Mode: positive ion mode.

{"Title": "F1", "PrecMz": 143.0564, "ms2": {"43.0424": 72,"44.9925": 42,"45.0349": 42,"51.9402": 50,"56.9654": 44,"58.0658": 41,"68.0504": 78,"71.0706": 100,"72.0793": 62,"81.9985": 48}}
Best ion formula, uncertain: C4H7N4O2+. Some main peaks are unassigned, so the spectrum may be mixed.

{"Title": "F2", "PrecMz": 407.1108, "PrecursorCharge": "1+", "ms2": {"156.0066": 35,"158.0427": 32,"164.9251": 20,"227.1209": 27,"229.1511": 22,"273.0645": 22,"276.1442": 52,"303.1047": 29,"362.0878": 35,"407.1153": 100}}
Mass differences fit CH3NO to 362.0878.

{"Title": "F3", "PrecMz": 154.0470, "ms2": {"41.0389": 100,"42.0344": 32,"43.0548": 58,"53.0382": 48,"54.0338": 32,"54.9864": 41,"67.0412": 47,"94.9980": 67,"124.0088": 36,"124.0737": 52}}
By mass alone: 54.0338 C3H4N+, 53.0382 C4H5+, 43.0548 C3H7+, 42.0344 C2H4N+, 41.0389 C3H5+.

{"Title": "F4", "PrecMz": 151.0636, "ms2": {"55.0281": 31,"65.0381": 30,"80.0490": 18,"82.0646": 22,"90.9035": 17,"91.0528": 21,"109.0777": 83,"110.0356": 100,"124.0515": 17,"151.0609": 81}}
Mass differences fit HCN to 124.0515. By mass alone: 82.0646 C5H8N+, 80.0490 C5H6N+.

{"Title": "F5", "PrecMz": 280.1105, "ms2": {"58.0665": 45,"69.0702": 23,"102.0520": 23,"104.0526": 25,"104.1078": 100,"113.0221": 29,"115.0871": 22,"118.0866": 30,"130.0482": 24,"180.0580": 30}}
By mass alone: 115.0871 C5H11N2O+, 69.0702 C5H9+.

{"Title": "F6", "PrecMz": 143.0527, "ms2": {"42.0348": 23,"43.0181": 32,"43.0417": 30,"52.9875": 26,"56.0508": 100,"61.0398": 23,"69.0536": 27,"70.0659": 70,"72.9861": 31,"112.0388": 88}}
By mass alone: 70.0659 C4H8N+, 43.0181 C2H3O+. Commonly read as 70.0659 (proline immonium), though other structures fit.

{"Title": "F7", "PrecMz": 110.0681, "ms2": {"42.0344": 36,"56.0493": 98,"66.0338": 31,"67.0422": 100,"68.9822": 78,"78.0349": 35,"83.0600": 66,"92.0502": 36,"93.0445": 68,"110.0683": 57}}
By mass alone: 56.0493 C3H6N+, 42.0344 C2H4N+.

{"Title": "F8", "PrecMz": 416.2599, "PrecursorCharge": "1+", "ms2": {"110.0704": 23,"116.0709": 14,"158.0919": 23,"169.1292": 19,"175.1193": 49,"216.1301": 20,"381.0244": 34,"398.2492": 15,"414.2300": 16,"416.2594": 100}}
Mass differences fit H2O to 398.2492. By mass alone: 116.0709 C5H10NO2+.

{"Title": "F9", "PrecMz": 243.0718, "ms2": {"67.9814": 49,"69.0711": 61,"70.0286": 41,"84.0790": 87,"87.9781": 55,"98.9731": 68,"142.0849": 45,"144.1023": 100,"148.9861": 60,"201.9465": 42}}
By mass alone: 70.0286 C3H4NO+.

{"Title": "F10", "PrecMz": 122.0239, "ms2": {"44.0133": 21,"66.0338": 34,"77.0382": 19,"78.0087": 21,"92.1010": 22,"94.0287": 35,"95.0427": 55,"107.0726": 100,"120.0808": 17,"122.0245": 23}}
Best ion formula, uncertain: C6H4NO2+. Some main peaks are unassigned, so the spectrum may be mixed.

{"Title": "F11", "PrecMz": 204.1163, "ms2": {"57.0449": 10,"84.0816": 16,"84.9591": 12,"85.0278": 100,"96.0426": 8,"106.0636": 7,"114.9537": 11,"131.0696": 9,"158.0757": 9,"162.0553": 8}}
By mass alone: 84.0816 C5H10N+, 57.0449 C2H5N2+. Commonly read as 84.0816 (lysine or pipecolate immonium), though other structures fit. Tentative formulas, best first: C8H18N3OS+ (score 0.42, explains 52%).

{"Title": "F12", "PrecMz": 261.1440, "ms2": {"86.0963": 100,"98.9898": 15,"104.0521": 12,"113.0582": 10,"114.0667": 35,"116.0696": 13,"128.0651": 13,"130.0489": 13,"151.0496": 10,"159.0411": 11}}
C11H21N2O5+; most likely C11H20N2O5 as [M+H]+. No structure assigned. Likely class: Carboxylic acids and derivatives.
Structure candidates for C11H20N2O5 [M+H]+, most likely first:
- Isoleucylglutamate, CCC(C)C(N)C(=O)NC(CCC(=O)O)C(=O)O (0.08)
- 2-[[(2S)-2-aminohexanoyl]amino]pentanedioic acid, CCCCC(N)C(=O)NC(CCC(=O)O)C(=O)O (0.04)
- not listed (0.88)
Assigned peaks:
- m/z 130.0489 C5H8NO3+
- m/z 116.0696 C5H10NO2+
- m/z 86.0963 C5H12N+

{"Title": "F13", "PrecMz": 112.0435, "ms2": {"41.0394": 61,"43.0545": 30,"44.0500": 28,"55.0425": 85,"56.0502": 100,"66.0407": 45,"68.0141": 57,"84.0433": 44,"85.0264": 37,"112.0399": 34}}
No annotation.

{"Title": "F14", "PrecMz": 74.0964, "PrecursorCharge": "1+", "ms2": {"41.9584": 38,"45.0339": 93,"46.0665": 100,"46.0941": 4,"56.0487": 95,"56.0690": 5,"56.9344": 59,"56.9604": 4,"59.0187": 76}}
The ion is C4H12N+. Some main peaks are unassigned, so the spectrum may be mixed.

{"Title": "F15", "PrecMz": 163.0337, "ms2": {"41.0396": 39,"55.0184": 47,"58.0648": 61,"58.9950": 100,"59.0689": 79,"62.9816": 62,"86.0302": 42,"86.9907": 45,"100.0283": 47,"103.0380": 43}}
Not annotated.

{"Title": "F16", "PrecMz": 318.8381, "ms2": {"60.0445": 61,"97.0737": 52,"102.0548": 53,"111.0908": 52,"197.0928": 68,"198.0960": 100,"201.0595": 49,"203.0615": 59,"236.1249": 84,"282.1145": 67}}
By mass alone: 102.0548 C4H8NO2+, 60.0445 C2H6NO+.

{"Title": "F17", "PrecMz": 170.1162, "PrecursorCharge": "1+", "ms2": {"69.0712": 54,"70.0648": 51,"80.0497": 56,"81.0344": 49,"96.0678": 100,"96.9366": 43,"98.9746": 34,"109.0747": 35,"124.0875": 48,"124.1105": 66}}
Mass differences fit CH2O2 to 124.1105. By mass alone: 80.0497 C5H6N+, 70.0648 C4H8N+. Commonly read as 70.0648 (proline immonium), though other structures fit.

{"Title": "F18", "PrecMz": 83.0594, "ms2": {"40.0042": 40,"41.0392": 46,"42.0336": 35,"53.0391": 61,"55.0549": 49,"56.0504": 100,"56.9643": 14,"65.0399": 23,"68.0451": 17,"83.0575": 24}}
The ion is C4H7N2+.

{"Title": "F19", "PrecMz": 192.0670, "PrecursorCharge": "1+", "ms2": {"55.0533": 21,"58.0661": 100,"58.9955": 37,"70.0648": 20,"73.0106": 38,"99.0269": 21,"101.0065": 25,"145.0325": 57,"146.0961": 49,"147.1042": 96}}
By mass alone: 70.0648 C4H8N+, 55.0533 C4H7+. Commonly read as 70.0648 (proline immonium), though other structures fit.

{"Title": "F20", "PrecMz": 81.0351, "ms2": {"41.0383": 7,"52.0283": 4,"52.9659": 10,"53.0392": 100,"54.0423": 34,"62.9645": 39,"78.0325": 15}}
Mass differences fit CO to 53.0392. By mass alone: 53.0392 C4H5+, 41.0383 C3H5+.

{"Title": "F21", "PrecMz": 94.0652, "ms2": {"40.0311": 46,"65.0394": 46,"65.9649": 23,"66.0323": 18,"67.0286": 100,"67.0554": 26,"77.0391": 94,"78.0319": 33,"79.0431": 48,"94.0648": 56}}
The ion is C6H8N+.

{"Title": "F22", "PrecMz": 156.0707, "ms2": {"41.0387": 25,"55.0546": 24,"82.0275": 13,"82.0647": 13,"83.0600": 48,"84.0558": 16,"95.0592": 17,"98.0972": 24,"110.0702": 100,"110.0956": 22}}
By mass alone: 83.0600 C4H7N2+, 82.0647 C5H8N+.

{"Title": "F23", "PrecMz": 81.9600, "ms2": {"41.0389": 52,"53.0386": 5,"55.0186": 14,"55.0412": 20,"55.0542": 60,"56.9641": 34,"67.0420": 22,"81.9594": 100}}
No confident match or formula.

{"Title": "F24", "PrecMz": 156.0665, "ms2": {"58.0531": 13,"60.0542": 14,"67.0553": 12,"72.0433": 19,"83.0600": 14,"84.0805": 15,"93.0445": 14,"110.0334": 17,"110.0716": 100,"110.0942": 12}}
By mass alone: 93.0445 C5H5N2+, 84.0805 C5H10N+, 67.0553 C5H7+. Commonly read as 84.0805 (lysine or pipecolate immonium), though other structures fit. Tentative formulas, best first: C7H10NO3+ (score 0.33, explains 34%).

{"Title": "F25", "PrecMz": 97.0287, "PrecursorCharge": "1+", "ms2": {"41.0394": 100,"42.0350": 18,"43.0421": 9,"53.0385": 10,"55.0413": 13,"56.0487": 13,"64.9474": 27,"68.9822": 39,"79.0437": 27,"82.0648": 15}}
Best ion formula, uncertain: C5H5O2+. Some main peaks are unassigned, so the spectrum may be mixed.

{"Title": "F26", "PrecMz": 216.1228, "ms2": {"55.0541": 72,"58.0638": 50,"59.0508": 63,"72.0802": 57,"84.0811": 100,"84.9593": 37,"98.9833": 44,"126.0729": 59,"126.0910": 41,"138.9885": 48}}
C10H18NO4+; most likely C10H17NO4 as [M+H]+. No structure assigned.

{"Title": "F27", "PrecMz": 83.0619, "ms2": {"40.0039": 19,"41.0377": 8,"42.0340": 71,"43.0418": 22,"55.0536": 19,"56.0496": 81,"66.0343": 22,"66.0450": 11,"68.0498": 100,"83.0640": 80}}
The ion at 42.0340 would be the monomer if this is a proton-bound dimer. Mass differences fit NH3 to 66.0343. By mass alone: 68.0498 C4H6N+, 66.0343 C4H4N+, 56.0496 C3H6N+, 42.0340 C2H4N+.

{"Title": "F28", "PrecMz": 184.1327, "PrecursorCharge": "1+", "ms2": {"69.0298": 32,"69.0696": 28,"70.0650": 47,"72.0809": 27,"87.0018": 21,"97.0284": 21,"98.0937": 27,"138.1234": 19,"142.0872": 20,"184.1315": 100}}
C10H18NO2+; most likely C10H17NO2 as [M+H]+. No structure assigned.

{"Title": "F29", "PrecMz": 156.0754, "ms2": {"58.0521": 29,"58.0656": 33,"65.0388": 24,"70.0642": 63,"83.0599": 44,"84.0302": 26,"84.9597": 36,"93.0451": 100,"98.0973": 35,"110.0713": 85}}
By mass alone: 83.0599 C4H7N2+, 70.0642 C4H8N+, 58.0656 C3H8N+. Commonly read as 70.0642 (proline immonium), though other structures fit.

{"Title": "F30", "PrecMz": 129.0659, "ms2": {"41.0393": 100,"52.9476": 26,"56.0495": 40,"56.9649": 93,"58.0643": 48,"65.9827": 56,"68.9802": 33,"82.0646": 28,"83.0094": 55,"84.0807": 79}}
C5H9N2O2+; most likely C5H8N2O2 as [M+H]+. No structure assigned. Some main peaks are unassigned, so the spectrum may be mixed.

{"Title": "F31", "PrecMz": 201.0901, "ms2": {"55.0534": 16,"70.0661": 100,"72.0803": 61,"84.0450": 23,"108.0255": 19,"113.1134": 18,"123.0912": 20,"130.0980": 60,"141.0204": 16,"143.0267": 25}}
By mass alone: 123.0912 C7H11N2+, 72.0803 C4H10N+, 70.0661 C4H8N+, 55.0534 C4H7+. Commonly read as 70.0661 (proline immonium), though other structures fit.

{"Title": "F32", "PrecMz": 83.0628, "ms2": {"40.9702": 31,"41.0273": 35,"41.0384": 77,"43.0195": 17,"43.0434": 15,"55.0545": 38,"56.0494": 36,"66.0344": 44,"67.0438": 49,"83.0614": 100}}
By mass alone: 66.0344 C4H4N+.

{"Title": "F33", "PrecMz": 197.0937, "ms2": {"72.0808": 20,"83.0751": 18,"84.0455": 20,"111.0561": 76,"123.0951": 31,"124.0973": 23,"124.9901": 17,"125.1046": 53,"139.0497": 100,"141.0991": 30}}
By mass alone: 111.0561 C5H7N2O+, 72.0808 C4H10N+.

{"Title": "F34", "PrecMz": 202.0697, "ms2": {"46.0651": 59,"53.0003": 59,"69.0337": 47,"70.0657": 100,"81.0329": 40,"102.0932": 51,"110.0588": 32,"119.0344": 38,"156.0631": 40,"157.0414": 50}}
Best ion formula, uncertain: C8H12NO5+. The call may need more than this one scan.

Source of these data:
Organism or sample type: Homo sapiens
Mass spectrometer: 6545 Q-TOF LC/MS
Data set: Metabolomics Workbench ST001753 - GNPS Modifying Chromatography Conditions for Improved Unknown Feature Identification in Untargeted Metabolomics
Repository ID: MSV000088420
